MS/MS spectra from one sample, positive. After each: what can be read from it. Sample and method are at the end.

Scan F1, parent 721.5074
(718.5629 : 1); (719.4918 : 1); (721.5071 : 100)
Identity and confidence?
Best ion formula, uncertain: C36H74NaO12+. This ion alone may not settle the call. It comes off at 6.9 min.

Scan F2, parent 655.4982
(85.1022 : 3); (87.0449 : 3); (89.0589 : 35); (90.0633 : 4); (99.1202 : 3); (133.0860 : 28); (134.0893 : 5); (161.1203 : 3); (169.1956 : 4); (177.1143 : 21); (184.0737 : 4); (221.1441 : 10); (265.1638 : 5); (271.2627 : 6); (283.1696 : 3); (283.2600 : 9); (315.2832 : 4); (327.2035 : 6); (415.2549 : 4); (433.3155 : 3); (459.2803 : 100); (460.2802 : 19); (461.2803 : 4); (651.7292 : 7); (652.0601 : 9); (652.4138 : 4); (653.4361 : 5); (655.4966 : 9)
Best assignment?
Best ion formula, uncertain: C34H71O11+. Likely class: Organooxygen compounds. This scan alone may not settle the call. (p = 0.80). It comes off at 6.9 min.
Annotated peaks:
89.0589 = C4H9O2+
133.0860 = C6H13O3+
169.1956 = C12H25+
265.1638 = C12H25O6+
271.2627 = C17H35O2+
415.2549 = C18H39O10+
459.2803 = C20H43O11+
655.4966 = precursor
Possible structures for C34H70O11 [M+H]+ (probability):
CCCCCCCCCCCCCCOCCOCCOCCOCCOCCOCCOCCOCCOCCOCCO: 0.27
other: 0.73

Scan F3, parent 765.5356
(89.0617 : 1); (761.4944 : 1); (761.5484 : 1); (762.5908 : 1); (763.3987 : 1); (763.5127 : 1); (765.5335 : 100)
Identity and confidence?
Best ion formula, uncertain: C38H78NaO13+. This ion alone may not settle the call. It comes off at 6.9 min.

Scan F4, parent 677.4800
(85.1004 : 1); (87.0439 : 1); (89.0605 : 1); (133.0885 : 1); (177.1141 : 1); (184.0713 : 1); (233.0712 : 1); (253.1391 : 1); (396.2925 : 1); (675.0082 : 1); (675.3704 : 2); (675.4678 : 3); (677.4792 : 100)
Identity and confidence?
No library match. No formula scored well. By mass alone: 87.0439 C4H7O2+, 85.1004 C6H13+. It comes off at 6.8 min.

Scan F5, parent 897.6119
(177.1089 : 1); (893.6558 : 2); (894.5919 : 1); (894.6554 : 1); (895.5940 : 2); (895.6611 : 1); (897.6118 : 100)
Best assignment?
Best ion formula, uncertain: C44H90NaO16+. This ion alone may not settle the call. It comes off at 6.8 min.

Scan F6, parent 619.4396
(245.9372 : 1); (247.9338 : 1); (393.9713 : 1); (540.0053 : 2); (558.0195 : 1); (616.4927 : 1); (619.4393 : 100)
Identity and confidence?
Composition C31H64NaO10+; not identified further. This ion alone may not settle the call. It comes off at 6.6 min.

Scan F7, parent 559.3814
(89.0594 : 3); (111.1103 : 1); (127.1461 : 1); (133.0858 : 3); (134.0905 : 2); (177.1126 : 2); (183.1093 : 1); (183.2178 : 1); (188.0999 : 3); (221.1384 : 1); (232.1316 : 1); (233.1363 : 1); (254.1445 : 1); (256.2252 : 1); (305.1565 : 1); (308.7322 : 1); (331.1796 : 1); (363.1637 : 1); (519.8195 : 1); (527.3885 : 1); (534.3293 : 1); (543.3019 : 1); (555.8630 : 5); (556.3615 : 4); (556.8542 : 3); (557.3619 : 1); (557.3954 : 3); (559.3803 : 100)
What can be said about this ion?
Best ion formula, uncertain: C28H56NaO9+. This scan alone may not settle the call. It comes off at 6.8 min.

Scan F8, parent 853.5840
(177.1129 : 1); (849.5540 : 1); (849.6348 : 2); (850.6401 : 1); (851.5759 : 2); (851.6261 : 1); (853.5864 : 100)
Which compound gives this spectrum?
Best ion formula, uncertain: C42H86NaO15+. This ion alone may not settle the call. It comes off at 6.8 min.

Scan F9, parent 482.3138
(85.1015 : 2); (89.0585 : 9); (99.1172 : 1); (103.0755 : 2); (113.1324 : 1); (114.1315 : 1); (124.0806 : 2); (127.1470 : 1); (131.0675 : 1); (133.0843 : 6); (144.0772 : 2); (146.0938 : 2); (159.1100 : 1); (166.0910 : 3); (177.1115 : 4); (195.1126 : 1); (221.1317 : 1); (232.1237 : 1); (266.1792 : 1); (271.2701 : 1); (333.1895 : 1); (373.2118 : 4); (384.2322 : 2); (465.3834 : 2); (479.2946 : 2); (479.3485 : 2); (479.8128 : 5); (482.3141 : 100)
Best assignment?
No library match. No formula scored well. By mass alone: 113.1324 C8H17+, 103.0755 C5H11O2+, 99.1172 C7H15+, 85.1015 C6H13+. It comes off at 6.8 min.

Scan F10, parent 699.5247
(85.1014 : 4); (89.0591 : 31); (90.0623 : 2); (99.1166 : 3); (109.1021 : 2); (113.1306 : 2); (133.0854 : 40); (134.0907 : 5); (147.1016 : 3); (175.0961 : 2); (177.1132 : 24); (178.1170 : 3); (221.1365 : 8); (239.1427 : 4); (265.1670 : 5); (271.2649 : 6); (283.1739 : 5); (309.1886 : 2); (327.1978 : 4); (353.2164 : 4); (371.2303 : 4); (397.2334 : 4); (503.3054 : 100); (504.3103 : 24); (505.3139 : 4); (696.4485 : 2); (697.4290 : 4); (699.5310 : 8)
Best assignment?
Ion C36H75O12+, likely [M+H]+ of C36H74O12; structure open. Likely class: Organooxygen compounds. (p = 0.84). It comes off at 6.9 min.
Annotated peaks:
89.0591 = C4H9O2+
133.0854 = C6H13O3+
283.1739 = C12H27O7+
353.2164 = C16H33O8+
503.3054 = C22H47O12+
699.5310 = precursor
Possible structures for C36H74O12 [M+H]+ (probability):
CCCCCCCCCCCCCCOCCOCCOCCOCCOCCOCCOCCOCCOCCOCCOCCO: 0.33
other: 0.67

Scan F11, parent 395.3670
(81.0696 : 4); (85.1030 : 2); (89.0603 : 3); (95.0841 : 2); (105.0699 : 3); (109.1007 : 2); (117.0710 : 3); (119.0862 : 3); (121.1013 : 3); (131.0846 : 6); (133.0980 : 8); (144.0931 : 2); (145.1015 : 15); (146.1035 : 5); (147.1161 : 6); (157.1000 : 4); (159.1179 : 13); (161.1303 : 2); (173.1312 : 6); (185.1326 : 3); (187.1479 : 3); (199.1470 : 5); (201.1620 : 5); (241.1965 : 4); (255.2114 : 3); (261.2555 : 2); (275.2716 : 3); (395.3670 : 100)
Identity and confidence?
Composition C29H47+; not identified further. This scan alone may not settle the call. It comes off at 7.0 min.

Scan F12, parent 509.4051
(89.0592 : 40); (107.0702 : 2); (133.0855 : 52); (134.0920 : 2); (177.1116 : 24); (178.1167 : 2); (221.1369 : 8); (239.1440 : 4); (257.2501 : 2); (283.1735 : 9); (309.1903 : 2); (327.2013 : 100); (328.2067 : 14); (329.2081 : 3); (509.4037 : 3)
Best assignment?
Ion C27H57O8+, likely [M+H]+ of C27H56O8; structure open. (p = 0.87). It comes off at 6.7 min.
Annotated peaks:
283.1735 = C12H27O7+
327.2013 = C14H31O8+
509.4037 = precursor
Possible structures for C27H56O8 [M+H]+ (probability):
CCCCCCCCCCCCCOCCOCCOCCOCCOCCOCCOCCO: 0.27
CC(C)CCCCCCCCCCOCCOCCOCCOCCOCCOCCOCCO: 0.11
other: 0.62

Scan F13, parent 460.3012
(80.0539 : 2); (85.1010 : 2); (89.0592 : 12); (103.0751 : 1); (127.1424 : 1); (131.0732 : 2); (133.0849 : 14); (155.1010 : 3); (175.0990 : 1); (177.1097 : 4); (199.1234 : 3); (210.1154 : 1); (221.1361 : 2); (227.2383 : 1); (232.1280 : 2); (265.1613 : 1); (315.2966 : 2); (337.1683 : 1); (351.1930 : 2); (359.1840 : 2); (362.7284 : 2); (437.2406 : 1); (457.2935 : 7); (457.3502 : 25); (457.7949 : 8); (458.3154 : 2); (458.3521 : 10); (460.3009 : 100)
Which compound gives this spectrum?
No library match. No formula scored well. By mass alone: 89.0592 C4H9O2+, 85.1010 C6H13+. Often a marker: 89.0592 (polyethylene glycol unit); isomers are possible. It comes off at 6.9 min.

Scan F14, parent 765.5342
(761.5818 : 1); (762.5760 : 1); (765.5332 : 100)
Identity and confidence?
Best ion formula, uncertain: C38H78NaO13+. This ion alone may not settle the call. It comes off at 6.9 min.

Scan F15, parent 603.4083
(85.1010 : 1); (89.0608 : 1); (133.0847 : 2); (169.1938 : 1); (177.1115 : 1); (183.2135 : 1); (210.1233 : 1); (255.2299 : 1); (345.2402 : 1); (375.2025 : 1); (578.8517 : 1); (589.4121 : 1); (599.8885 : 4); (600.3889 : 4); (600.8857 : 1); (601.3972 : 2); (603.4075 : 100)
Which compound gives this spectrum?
Composition C30H60NaO10+; not identified further. This ion alone may not settle the call. It comes off at 6.8 min.

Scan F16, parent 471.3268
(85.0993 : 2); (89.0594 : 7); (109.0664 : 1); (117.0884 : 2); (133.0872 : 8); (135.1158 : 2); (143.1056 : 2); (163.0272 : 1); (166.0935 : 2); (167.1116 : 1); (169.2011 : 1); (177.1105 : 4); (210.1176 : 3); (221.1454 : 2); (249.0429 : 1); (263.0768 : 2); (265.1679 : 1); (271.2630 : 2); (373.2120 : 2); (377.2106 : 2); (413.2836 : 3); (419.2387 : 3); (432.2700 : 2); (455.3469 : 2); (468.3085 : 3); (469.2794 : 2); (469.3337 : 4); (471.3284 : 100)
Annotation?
Best ion formula, uncertain: C24H48NaO7+. This ion alone may not settle the call. It comes off at 6.8 min.

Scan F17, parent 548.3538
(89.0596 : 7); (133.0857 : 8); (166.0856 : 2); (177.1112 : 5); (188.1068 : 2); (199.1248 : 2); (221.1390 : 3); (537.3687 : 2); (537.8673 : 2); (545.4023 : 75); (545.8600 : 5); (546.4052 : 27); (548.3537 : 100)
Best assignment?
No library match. No formula scored well. By mass alone: 133.0857 C6H13O3+, 89.0596 C4H9O2+. It comes off at 6.9 min.

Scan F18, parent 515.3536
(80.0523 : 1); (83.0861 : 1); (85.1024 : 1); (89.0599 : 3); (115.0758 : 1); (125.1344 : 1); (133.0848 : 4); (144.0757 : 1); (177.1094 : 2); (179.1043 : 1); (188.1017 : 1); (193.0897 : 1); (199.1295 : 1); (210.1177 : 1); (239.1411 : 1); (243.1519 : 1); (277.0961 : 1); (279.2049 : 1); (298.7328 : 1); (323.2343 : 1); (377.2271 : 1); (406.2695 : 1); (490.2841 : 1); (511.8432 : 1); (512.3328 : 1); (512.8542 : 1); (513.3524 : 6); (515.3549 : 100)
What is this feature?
Best ion formula, uncertain: C26H52NaO8+. This scan alone may not settle the call. It comes off at 6.8 min.

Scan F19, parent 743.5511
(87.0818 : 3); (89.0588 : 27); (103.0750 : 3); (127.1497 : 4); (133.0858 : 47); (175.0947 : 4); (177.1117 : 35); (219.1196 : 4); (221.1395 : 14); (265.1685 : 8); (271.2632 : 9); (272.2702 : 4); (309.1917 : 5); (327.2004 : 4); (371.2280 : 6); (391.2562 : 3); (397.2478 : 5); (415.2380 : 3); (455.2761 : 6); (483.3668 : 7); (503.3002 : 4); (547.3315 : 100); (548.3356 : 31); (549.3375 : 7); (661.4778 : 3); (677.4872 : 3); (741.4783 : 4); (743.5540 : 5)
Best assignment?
Ion C38H79O13+, likely [M+H]+ of C38H78O13; structure open. Likely class: Organooxygen compounds. (p = 0.79). It comes off at 6.9 min.
Annotated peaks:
89.0588 = C4H9O2+
133.0858 = C6H13O3+
177.1117 = C8H17O4+
271.2632 = C17H35O2+
309.1917 = C14H29O7+
327.2004 = C14H31O8+
371.2280 = C16H35O9+
547.3315 = C24H51O13+
743.5540 = precursor
